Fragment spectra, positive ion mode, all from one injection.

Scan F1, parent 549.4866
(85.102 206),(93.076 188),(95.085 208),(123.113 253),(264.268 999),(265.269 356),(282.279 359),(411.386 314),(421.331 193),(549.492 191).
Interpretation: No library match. No formula scored well. Fragments with one fitting formula: 85.102 C6H13+. It comes off at 9.6 min.

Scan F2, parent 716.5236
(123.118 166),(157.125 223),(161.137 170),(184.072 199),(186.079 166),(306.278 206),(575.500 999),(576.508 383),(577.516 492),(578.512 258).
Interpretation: Ion formula probably C39H75NO8P+. Estimated probability 0.85. It comes off at 7.3 min.
Fragment ions: m/z 123.118 C9H15+; m/z 184.072 C5H15NO4P+; m/z 306.278 C20H36NO+; m/z 575.500 C37H67O4+; m/z 576.508 C33H71NO4P+; m/z 578.512 C36H68NO4+

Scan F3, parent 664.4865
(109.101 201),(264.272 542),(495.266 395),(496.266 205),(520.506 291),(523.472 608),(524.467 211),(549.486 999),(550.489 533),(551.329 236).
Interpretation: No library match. No formula scored well. It comes off at 9.0 min.

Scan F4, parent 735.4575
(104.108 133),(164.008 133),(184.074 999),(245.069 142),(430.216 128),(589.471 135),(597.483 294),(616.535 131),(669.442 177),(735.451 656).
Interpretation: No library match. No formula scored well. Fragments with one fitting formula: 104.108 C5H14NO+. It comes off at 11.6 min.

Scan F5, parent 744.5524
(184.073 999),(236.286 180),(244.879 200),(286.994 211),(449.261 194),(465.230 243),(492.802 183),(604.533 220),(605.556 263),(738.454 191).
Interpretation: Ion formula probably C41H79NO8P+. Much of the strong signal is not assigned to this ion. It comes off at 7.1 min.

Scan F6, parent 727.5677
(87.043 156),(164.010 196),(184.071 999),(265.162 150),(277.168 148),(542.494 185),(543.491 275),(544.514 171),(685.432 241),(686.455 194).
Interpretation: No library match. No formula scored well. Fragments with one fitting formula: 87.043 C4H7O2+. It comes off at 8.9 min.

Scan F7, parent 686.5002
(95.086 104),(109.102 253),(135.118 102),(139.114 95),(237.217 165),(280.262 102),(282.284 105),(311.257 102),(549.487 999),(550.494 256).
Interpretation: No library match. No formula scored well. Fragments with one fitting formula: 135.118 C10H15+, 109.102 C8H13+, 95.086 C7H11+. It comes off at 8.3 min.

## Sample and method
Species named by the depositors: Homo sapiens
MS platform: maXis
Preparation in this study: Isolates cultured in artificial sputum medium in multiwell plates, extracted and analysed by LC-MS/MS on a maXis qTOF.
Medium: artificial sputum medium
Material: culture
Title: CF Strains ASM Media
Tags: Cystic Fibrosis, isolates, pathogen
MassIVE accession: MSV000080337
